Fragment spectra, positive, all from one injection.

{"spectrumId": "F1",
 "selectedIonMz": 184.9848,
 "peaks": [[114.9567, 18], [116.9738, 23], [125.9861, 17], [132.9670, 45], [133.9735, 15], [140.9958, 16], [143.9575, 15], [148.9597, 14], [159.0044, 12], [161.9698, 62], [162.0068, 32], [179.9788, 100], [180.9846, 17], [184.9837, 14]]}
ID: Likely inorganic or metal-containing ion. Confidence 0.80. RT 10.0 min.

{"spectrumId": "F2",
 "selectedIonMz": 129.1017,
 "peaks": [[88.0745, 11, "C4H10NO+"], [112.0830, 2], [129.1017, 100, "C6H13N2O+ (precursor)"]]}
ID: The ion is C6H13N2O+. This scan alone may not settle the call. Confidence 0.97. RT 9.9 min.

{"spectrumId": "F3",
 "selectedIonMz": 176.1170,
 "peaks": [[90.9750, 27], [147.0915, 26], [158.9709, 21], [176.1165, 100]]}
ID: The ion is C10H14N3+. This scan alone may not settle the call. RT 10.0 min.

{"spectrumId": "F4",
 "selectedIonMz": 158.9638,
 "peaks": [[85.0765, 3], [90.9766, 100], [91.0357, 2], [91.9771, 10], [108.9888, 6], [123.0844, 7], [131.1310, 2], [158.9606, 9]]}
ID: Reads as salt cluster ion (C2H2O4Na3+). This scan alone may not settle the call. Confidence 0.95. RT 9.7 min.

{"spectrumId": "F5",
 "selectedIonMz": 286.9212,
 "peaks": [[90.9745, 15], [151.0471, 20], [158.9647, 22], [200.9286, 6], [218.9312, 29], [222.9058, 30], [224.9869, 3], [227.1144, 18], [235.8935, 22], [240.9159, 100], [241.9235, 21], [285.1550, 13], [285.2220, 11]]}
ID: Likely inorganic or metal-containing ion. This scan alone may not settle the call. Confidence 0.66. RT 9.9 min.

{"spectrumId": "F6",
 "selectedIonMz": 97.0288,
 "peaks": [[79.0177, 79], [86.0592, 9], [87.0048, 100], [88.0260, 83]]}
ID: Best ion formula, uncertain: C5H5O2+. This scan alone may not settle the call. RT 10.0 min.

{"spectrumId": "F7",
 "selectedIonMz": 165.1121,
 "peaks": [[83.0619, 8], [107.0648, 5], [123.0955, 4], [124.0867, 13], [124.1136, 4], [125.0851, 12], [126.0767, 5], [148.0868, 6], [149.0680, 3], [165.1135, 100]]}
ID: Best ion formula, uncertain: C8H13N4+. This scan alone may not settle the call. RT 9.9 min.

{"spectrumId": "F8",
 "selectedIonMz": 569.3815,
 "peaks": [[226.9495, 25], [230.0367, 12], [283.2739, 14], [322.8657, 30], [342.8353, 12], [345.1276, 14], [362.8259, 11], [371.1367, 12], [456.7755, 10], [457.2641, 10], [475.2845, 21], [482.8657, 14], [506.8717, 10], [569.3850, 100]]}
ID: The ion is C33H54NaO6+. This ion alone may not settle the call. Much of the strong signal is not assigned to this ion. RT 9.7 min.

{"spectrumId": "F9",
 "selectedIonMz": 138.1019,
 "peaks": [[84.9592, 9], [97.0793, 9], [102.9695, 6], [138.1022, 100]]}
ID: Best ion formula, uncertain: C7H12N3+. RT 10.0 min.

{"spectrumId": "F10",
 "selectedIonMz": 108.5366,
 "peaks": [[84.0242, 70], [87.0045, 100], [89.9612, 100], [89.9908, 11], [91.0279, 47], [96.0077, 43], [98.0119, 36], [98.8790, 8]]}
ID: Likely inorganic or metal-containing ion. This scan alone may not settle the call. Confidence 0.75. RT 10.0 min.

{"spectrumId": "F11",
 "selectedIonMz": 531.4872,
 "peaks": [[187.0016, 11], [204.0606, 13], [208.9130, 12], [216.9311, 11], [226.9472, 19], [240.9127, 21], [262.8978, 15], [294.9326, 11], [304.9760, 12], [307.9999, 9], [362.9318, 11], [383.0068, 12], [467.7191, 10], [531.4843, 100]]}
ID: The ion is C32H64N2NaO2+. This ion alone may not settle the call. Much of the strong signal is not assigned to this ion. RT 9.7 min.

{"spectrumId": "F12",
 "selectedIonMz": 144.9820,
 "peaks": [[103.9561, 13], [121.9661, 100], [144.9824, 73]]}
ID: Likely inorganic or metal-containing ion. Confidence 0.80. RT 9.9 min.

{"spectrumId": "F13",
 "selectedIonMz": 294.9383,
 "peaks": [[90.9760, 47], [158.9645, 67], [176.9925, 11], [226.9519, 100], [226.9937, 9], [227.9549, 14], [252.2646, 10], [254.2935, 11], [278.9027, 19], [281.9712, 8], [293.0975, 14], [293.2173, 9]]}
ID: Reads as salt cluster ion (C4O4F6Na3+). Confidence 0.97. RT 9.9 min.

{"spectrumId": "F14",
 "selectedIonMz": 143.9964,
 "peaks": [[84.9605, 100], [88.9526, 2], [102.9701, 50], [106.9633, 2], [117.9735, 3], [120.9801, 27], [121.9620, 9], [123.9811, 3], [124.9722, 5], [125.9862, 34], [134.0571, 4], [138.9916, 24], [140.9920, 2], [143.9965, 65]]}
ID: Likely inorganic or metal-containing ion. Confidence 0.80. RT 10.0 min.

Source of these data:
Sample origin: Homo sapiens
Acquired on: maXis
Study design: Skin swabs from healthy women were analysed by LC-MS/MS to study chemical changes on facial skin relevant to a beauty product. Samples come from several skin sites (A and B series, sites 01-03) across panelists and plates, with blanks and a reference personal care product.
Run details: clinical group: healthy; method: C18 reverse phase, ESI positive, maXis; extract: ethanol-water 1:1; material: facial skin swab
Dataset: Shiseido skin samples
